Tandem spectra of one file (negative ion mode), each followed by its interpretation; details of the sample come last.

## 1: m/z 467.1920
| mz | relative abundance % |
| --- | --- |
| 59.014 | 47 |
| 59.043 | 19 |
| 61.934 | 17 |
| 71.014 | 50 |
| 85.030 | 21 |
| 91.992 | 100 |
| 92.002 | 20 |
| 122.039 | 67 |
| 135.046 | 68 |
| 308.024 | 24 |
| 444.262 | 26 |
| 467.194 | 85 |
Small ions: 71.014 C3H3O2-, 59.014 C2H3O2-. Retention time: 3.5 min. CE 53.

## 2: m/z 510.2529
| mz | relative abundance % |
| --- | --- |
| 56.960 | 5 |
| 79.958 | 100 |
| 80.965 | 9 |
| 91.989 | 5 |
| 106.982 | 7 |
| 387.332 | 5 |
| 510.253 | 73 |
Tentative composition C26H40NO7S-. (p = 0.68). Retention time: 3.6 min. CE 53.
Annotated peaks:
- m/z 80.965 HO3S-
- m/z 510.253 C26H40NO7S- precursor

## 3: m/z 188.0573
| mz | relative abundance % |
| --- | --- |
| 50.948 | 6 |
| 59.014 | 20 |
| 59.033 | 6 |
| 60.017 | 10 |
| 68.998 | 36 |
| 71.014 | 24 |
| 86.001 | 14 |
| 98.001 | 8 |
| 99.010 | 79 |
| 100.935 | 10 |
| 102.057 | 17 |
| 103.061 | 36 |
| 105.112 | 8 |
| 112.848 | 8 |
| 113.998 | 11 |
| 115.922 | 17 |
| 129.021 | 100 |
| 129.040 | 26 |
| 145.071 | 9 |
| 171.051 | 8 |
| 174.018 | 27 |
Precursor loses C3H2O3 to 102.057, C5H7NO3 to 59.014. Small ions: 71.014 C3H3O2-, 59.014 C2H3O2-. Retention time: 3.4 min. CE 53.

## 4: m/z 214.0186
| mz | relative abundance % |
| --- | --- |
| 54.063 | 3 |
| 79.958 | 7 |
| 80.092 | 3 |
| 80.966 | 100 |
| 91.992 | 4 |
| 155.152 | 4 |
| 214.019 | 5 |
C8H8NO4S-; most likely C8H9NO4S as [M-H]-. No structure assigned. (p = 0.81). Retention time: 3.4 min. CE 53.
Annotated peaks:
- m/z 80.966 HO3S-
- m/z 214.019 C8H8NO4S- precursor

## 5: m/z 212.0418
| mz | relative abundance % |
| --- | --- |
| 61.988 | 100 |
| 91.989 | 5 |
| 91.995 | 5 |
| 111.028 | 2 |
Unassigned. Retention time: 3.5 min. CE 53.

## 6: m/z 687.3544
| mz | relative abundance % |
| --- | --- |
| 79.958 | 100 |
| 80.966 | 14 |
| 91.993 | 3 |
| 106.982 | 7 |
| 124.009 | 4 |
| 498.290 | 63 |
Tentative formulas, best first: C25H61N4O11P2S- 0.24. Retention time: 3.4 min. CE 53.

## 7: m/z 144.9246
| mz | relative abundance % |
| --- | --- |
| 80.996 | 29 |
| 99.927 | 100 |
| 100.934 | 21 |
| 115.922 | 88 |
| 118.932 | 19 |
Reads as inorganic or metal-containing ion. (p = 0.80) The spectrum may be mixed. Retention time: 3.8 min. CE 53.

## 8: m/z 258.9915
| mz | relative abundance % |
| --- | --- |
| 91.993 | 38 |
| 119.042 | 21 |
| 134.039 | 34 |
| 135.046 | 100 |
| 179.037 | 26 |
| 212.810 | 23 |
The ion is C9H7O7S-. A better scan would help confirm this. Retention time: 3.8 min. CE 53.

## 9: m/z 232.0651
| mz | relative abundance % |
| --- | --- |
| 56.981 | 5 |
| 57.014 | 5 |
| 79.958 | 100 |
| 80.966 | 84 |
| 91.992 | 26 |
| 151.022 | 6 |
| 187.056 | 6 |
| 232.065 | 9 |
Tentative formulas, best first: C9H14NO4S- 0.60. The first would be C9H15NO4S as [M-H]-. Assuming C9H14NO4S-: main product ions: 151.022 C8H7OS-, 80.966 HO3S-, 56.981 C2HS-. Retention time: 3.7 min. CE 53.

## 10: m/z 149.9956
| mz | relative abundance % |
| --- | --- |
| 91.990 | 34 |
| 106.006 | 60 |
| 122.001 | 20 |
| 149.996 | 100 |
Tentative composition C3H5NO4P-. (p = 0.61). Retention time: 3.7 min. CE 53.
Annotated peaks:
- m/z 122.001 C2H5NO3P-
- m/z 149.996 C3H5NO4P- precursor

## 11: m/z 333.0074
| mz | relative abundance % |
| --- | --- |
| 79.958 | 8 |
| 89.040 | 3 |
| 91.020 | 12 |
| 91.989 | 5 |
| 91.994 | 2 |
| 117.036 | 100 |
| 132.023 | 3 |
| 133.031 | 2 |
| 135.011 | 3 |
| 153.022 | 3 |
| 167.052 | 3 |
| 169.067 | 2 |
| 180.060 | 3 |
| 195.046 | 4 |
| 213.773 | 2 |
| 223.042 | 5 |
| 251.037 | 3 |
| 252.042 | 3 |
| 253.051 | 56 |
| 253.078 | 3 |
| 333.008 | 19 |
Tentative composition C15H9O7S-. A better scan would help confirm this. Retention time: 3.3 min. CE 53.

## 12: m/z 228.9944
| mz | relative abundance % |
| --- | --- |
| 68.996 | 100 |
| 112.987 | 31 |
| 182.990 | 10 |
Tentative composition C4H3F6O4-. (p = 0.84). Retention time: 3.5 min. CE 53.
Annotated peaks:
- m/z 68.996 CF3-
- m/z 182.990 C3HF6O2-

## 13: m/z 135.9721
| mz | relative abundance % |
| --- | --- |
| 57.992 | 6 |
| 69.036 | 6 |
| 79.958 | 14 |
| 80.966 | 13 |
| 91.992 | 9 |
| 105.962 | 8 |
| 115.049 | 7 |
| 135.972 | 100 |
Reads as inorganic or metal-containing ion. (p = 0.80). Retention time: 3.7 min. CE 53.

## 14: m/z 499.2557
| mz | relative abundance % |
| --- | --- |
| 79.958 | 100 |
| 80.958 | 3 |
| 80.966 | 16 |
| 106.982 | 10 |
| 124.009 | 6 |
Tentative composition C25H40NO7S-. The selected precursor is its M+1 isotope peak. (p = 0.79) The spectrum may be mixed. Retention time: 3.4 min. CE 53.

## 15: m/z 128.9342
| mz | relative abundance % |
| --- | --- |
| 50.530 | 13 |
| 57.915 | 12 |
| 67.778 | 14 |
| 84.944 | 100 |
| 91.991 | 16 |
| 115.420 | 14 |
Reads as inorganic or metal-containing ion. A better scan would help confirm this. (p = 0.78). Retention time: 3.8 min. CE 53.

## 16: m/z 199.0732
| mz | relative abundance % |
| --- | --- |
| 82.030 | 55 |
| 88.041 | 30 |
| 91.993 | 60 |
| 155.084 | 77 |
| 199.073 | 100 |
Tentative composition C8H11N2O4-. Retention time: 3.4 min. CE 53.

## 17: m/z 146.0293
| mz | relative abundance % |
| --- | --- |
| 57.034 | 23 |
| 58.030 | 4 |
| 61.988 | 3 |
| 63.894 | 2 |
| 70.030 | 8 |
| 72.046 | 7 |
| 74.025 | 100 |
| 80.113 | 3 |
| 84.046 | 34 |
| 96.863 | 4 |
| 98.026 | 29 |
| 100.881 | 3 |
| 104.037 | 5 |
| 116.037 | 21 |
Small ions: 84.046 C4H6NO-, 74.025 C2H4NO2-, 72.046 C3H6NO-, 70.030 C3H4NO-, 57.034 C3H5O-. Commonly read as 74.025 (glycinate), though other structures fit. The spectrum may be mixed. Retention time: 3.6 min. CE 53.

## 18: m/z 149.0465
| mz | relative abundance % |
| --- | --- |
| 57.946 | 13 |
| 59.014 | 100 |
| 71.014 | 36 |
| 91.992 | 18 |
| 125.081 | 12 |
Tentative composition C5H9O5-. (p = 0.70). Retention time: 3.5 min. CE 53.
Annotated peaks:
- m/z 59.014 C2H3O2-
- m/z 71.014 C3H3O2-

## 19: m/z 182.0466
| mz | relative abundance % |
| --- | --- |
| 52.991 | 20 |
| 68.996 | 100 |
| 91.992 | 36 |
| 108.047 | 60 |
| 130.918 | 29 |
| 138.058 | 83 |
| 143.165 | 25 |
Precursor loses CO2 to 138.058, C2H2O3 to 108.047. Retention time: 3.6 min. CE 53.

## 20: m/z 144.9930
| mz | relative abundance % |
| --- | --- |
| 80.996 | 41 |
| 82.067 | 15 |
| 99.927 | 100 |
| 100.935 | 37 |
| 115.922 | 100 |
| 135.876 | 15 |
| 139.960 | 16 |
Reads as inorganic or metal-containing ion. (p = 0.80) The spectrum may be mixed. Retention time: 3.7 min. CE 53.

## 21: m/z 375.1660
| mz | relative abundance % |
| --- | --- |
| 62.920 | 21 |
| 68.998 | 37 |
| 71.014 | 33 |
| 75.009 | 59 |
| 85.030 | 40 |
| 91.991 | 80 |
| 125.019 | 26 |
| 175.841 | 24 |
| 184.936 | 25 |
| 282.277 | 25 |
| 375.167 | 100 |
Tentative composition C17H27O9-. (p = 0.67). Retention time: 3.4 min. CE 53.
Annotated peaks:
- m/z 68.998 C3HO2-
- m/z 71.014 C3H3O2-
- m/z 75.009 C2H3O3-
- m/z 85.030 C4H5O2-
- m/z 375.167 C17H27O9- precursor

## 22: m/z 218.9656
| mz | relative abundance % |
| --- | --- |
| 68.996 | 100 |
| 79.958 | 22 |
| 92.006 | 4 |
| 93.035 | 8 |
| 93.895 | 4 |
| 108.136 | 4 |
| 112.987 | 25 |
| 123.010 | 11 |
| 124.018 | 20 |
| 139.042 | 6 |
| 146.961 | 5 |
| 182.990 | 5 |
Tentative composition C3H2ClF6O2-. A better scan would help confirm this. (p = 0.83). Retention time: 3.3 min. CE 53.
Annotated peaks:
- m/z 68.996 CF3-

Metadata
MS platform: Thermo Q Exactive Orbitrap
Sample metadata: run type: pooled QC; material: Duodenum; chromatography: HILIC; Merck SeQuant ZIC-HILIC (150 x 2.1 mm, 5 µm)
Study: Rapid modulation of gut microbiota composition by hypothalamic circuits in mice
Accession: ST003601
